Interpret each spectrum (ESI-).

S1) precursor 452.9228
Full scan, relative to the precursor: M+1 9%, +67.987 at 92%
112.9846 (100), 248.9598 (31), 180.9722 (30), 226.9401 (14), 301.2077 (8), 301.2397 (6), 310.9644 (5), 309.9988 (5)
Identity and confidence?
Likely inorganic or metal-containing ion. tR 21.1 min. Energy setting: 25.

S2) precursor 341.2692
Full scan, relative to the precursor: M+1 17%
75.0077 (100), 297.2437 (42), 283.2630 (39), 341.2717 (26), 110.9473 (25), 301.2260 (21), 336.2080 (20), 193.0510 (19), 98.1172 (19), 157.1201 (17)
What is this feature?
Tentative composition C20H37O4-. tR 21.0 min. Energy setting: 25.

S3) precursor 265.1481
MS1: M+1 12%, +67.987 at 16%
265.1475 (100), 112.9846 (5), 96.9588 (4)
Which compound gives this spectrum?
Composition C12H25O4S-; not identified further. tR 21.0 min. Energy setting: 25.

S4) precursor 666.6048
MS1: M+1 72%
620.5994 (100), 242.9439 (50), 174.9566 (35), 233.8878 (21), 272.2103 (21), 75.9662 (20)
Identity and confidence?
Composition C41H80NO5-; not identified further. Much of the strong signal is not assigned to this ion. tR 21.0 min. Energy setting: 25.

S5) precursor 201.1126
201.1125 (100, C10H17O4- precursor), 139.1119 (22, C9H15O- (loss of CH2O3)), 183.1024 (14, C10H15O3- (loss of H2O)), 158.8922 (9), 157.0863 (8, C8H13O3- (loss of C2H4O)), 183.0660 (6), 155.1421 (6), 110.9436 (5), 97.0276 (4)
Identity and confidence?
Tentative composition C10H17O4-. A better scan would help confirm this. The spectrum may be mixed. tR 21.0 min. Energy setting: 25.

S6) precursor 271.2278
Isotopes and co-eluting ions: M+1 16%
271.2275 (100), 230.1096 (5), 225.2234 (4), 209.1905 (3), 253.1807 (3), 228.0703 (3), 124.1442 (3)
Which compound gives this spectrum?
Tentative composition C16H31O3-. tR 21.0 min. Energy setting: 25.

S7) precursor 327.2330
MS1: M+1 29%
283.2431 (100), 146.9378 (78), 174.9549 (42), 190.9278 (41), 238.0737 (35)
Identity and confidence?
Composition C22H31O2-; not identified further. Possibly formed in the source. tR 21.0 min. Energy setting: 25.

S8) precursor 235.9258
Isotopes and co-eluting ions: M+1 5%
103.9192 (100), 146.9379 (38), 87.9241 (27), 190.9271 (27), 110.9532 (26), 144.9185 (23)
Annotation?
Likely inorganic or metal-containing ion. tR 21.1 min. Energy setting: 25.

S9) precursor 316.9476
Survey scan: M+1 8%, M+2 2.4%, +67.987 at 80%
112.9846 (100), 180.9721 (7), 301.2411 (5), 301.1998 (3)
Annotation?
Likely inorganic or metal-containing ion. tR 21.0 min. Energy setting: 25.

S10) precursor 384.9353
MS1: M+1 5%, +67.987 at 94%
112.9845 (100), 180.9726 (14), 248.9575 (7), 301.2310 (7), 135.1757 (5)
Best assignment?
Reads as salt cluster ion (C6O6F9Na2-). tR 21.1 min. Energy setting: 25.

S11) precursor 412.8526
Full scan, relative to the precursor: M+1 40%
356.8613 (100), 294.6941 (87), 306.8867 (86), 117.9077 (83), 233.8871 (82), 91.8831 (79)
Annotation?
Likely inorganic or metal-containing ion. tR 21.0 min. Energy setting: 25.

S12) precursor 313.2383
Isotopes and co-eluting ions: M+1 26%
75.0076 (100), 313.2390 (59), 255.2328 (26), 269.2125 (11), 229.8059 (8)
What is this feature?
Likely formula C18H34O4 ([M-H]-, ion C18H33O4-). tR 21.0 min. Energy setting: 25.

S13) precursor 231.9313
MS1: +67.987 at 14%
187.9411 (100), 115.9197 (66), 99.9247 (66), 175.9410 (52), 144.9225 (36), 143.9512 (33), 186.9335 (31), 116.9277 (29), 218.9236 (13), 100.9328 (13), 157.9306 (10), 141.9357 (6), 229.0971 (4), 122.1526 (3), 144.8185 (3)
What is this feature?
Likely inorganic or metal-containing ion. tR 21.0 min. Energy setting: 25.

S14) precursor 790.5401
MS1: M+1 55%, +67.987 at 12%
327.2337 (100, C22H31O2-), 790.5354 (83, C45H77NO8P- precursor), 255.2320 (26, C16H31O2-), 301.2269 (22), 283.2415 (21), 228.9371 (20), 228.9147 (19), 241.7315 (18), 380.1020 (18, C18H21O7P-•), 144.9090 (17), 106.8761 (16)
What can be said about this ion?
Likely formula C45H78NO8P ([M-H]-, ion C45H77NO8P-). tR 21.0 min. Energy setting: 25.
Structure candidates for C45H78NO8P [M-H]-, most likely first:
PE-NMe2(16:0/22:6(4Z,7Z,10Z,13Z,16Z,19Z)), CCC=CCC=CCC=CCC=CCC=CCC=CCCC(=O)OC(COC(=O)CCCCCCCCCCCCCCC)COP(=O)(O)OCCN(C)C, p=0.14
PE-NMe2(22:6(4Z,7Z,10Z,13Z,16Z,19Z)/16:0), CCC=CCC=CCC=CCC=CCC=CCC=CCCC(=O)OCC(COP(=O)(O)OCCN(C)C)OC(=O)CCCCCCCCCCCCCCC, p=0.07
none of these, p=0.79

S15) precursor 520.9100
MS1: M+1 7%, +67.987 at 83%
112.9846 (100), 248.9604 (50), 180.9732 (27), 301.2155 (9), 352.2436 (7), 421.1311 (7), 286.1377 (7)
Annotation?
Likely inorganic or metal-containing ion. tR 21.1 min. Energy setting: 25.

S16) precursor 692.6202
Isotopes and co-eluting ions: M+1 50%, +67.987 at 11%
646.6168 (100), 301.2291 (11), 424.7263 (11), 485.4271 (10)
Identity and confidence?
Composition C43H82NO5-; not identified further. tR 21.1 min. Energy setting: 25.

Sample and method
Source: Mus musculus
Mass spectrometer: Thermo Q Exactive Plus Orbitrap
Study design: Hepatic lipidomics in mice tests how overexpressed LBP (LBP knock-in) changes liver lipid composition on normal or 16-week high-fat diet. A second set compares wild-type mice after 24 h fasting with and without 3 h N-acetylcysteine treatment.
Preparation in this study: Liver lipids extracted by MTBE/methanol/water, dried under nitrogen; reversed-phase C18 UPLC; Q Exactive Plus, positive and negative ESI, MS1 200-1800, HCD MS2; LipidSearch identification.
This injection: method: negative mode, reversed phase C18; treatment: 24 h fasting, no NAC; material: liver; genotype: wild type
Study: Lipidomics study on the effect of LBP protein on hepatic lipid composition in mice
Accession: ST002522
